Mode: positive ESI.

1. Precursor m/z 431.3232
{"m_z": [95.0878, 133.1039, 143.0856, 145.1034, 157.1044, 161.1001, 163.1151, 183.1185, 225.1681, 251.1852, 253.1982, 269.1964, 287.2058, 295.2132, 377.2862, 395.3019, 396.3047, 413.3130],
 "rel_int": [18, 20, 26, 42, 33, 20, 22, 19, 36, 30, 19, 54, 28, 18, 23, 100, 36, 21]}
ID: Mass differences fit H2O to 413.3130, 2 H2O to 395.3019. Fragments with one fitting formula: 143.0856 C11H11+. RT = 478 s

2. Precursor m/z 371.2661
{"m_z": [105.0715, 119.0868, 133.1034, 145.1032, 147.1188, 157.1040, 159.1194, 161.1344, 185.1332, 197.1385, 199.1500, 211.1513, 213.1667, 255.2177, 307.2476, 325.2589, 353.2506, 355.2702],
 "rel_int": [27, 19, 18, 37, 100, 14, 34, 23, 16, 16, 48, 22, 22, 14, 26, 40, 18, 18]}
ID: Mass differences fit CH2O2 to 325.2589, CH2O2 + H2O to 307.2476. RT = 480 s

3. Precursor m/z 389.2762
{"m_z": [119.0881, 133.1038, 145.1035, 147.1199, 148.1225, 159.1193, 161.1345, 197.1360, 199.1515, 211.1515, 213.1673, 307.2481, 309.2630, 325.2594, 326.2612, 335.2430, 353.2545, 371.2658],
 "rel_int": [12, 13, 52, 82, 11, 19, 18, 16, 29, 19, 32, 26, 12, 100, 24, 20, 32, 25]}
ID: Mass differences fit H2O to 371.2658, 2 H2O to 353.2545, 3 H2O to 335.2430, CH2O2 + H2O to 325.2594. RT = 480 s

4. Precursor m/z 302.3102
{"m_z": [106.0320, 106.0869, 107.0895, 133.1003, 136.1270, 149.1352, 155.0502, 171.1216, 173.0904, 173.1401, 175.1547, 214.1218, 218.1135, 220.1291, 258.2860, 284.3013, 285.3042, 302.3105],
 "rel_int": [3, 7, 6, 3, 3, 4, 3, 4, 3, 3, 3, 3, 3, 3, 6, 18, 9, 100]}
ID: Unassigned. RT = 481 s

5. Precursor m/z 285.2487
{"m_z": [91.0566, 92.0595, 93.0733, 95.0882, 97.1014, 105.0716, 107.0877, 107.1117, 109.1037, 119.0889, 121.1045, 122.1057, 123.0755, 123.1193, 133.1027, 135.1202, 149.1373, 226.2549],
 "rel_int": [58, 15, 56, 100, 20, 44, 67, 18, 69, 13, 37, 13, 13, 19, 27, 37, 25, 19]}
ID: Unassigned. RT = 483 s

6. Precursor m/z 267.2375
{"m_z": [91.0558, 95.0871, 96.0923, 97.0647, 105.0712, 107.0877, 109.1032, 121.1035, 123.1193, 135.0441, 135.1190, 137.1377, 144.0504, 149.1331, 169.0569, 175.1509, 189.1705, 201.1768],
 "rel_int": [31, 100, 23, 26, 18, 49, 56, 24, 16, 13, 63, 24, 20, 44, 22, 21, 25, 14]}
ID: No annotation. RT = 484 s

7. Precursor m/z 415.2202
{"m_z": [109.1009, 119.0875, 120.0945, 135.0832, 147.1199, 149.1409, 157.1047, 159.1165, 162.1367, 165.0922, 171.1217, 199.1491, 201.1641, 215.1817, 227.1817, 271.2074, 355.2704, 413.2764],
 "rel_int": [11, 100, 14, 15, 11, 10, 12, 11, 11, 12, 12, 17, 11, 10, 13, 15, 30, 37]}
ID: Fragments with one fitting formula: 159.1165 C12H15+, 109.1009 C8H13+. RT = 487 s

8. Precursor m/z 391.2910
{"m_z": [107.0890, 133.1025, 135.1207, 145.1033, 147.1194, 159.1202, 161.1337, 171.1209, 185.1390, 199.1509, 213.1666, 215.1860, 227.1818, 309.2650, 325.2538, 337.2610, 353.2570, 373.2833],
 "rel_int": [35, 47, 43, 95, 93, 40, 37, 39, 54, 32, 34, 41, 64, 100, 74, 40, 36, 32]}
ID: Mass differences fit 3 H2O to 337.2610. RT = 490 s

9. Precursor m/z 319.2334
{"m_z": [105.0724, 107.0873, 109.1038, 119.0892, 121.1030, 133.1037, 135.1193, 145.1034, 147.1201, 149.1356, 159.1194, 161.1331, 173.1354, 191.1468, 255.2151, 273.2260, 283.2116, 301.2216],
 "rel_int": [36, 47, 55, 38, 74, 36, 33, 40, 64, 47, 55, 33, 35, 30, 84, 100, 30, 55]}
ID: Mass differences fit H2O to 301.2216, 2 H2O to 283.2116, CH2O2 to 273.2260. RT = 496 s

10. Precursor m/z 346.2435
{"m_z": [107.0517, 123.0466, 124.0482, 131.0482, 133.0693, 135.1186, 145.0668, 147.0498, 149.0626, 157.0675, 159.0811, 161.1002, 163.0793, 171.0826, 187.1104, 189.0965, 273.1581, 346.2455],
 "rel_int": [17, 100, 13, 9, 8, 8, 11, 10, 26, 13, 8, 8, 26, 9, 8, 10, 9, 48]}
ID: Formula candidates: C18H36NO3S+ (score 0.10, explains 71%). RT = 497 s

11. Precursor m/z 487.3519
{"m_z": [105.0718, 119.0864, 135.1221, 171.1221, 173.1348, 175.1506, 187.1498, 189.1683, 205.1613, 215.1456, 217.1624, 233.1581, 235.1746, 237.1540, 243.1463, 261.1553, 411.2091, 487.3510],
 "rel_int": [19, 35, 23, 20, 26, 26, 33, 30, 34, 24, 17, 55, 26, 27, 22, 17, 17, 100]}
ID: Fragments with one fitting formula: 119.0864 C9H11+. RT = 498 s

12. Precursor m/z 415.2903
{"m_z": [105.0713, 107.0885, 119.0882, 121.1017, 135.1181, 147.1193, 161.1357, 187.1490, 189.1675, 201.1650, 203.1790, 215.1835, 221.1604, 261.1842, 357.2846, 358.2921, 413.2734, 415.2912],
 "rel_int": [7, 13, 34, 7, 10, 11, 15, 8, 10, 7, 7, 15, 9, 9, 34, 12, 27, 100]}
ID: Fragments with one fitting formula: 121.1017 C9H13+. RT = 506 s

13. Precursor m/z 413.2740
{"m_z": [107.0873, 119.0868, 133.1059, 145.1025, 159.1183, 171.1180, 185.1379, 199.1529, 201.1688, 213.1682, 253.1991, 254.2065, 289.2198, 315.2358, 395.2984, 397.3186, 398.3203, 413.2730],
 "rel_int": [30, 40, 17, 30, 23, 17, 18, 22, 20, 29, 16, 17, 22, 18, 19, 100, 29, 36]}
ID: Not annotated. RT = 514 s

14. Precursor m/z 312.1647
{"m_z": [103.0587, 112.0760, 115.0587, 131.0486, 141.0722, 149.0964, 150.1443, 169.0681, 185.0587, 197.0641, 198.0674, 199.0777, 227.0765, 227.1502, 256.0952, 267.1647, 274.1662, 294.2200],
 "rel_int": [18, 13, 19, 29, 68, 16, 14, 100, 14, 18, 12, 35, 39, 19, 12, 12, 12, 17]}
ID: Formula candidates: C16H26NO3S+ (score 0.24, explains 69%). RT = 516 s

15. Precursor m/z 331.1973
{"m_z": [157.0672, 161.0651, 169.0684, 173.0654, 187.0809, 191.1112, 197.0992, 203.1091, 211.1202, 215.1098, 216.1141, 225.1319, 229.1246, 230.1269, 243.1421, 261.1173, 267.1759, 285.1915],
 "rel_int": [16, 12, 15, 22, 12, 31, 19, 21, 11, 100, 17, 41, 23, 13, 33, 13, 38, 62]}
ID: Mass differences fit CH2O2 to 285.1915. RT = 518 s

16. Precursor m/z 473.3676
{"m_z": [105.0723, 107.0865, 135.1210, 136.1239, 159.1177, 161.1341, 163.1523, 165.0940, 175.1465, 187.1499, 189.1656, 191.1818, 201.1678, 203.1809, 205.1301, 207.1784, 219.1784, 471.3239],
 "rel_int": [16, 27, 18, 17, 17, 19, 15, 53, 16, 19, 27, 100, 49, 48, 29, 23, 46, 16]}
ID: Fragments with one fitting formula: 159.1177 C12H15+, 107.0865 C8H11+. RT = 529 s

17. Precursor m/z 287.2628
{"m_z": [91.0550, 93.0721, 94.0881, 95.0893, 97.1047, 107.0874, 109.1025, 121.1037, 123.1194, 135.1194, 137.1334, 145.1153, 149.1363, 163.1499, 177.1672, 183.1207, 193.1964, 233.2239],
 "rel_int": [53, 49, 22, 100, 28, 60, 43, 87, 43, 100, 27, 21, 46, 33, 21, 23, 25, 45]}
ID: Unknown. RT = 548 s

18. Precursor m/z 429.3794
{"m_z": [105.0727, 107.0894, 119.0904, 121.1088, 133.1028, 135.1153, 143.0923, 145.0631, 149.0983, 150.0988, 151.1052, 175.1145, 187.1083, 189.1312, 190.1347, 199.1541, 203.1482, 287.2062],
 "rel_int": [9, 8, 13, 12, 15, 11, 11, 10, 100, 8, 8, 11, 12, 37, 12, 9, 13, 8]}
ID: Unassigned. RT = 554 s

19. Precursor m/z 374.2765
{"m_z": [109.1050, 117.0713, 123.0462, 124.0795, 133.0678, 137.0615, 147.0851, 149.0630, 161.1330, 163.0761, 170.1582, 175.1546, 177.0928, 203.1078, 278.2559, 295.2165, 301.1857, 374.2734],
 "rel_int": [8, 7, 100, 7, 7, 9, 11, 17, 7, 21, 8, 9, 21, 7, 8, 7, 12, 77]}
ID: Fragments with one fitting formula: 161.1330 C12H17+. RT = 557 s

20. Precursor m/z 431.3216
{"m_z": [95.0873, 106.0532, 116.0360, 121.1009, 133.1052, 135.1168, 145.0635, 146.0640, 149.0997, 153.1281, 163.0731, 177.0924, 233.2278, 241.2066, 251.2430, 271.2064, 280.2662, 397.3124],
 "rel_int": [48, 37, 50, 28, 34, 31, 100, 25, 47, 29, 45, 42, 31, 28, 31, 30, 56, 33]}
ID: Fragments with one fitting formula: 153.1281 C10H17O+, 135.1168 C10H15+, 121.1009 C9H13+. RT = 558 s

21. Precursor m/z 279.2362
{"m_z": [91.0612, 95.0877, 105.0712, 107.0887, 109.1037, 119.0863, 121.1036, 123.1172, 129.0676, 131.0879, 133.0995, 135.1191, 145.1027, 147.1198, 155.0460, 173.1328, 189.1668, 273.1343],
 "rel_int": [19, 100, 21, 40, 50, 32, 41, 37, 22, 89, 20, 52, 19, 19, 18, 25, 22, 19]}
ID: Unassigned. RT = 560 s

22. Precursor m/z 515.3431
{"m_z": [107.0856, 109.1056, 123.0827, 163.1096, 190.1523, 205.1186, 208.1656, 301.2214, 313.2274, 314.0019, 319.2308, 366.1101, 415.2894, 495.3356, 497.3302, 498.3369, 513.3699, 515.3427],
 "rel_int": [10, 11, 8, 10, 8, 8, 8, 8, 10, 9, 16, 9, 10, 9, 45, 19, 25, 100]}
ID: Mass differences fit H2O to 497.3302, HF to 495.3356. Fragments with one fitting formula: 107.0856 C8H11+. RT = 562 s

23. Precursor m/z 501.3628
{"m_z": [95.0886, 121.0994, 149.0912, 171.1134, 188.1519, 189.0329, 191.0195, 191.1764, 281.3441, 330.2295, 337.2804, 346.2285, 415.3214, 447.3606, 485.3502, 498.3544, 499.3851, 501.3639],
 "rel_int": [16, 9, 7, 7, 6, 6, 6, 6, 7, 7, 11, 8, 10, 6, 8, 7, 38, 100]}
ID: Fragments with one fitting formula: 149.0912 C5H13N2O3+. RT = 562 s

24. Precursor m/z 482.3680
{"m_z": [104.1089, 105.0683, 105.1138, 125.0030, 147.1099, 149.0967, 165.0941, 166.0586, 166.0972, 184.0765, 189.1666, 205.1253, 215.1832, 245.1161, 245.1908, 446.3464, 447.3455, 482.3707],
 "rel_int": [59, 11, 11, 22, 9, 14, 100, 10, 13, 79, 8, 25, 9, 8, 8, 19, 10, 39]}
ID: Mass differences fit 2 H2O to 446.3464. Fragments with one fitting formula: 149.0967 C10H13O+. RT = 563 s

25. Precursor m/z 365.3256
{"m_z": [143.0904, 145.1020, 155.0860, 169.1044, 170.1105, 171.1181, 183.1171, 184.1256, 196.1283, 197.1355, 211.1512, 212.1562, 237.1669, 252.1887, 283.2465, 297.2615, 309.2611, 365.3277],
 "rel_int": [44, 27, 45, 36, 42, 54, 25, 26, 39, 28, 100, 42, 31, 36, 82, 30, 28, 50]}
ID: Mass differences fit C4H8 to 309.2611, C5H8 to 297.2615. Fragments with one fitting formula: 155.0860 C12H11+, 145.1020 C11H13+. RT = 566 s

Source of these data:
Organisms in the study include: Homo sapiens, Rattus norvegicus
Acquired on: maXis
Preparation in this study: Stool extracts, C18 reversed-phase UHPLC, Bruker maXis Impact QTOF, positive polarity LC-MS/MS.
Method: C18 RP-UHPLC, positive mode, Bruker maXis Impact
Material: stool
Project: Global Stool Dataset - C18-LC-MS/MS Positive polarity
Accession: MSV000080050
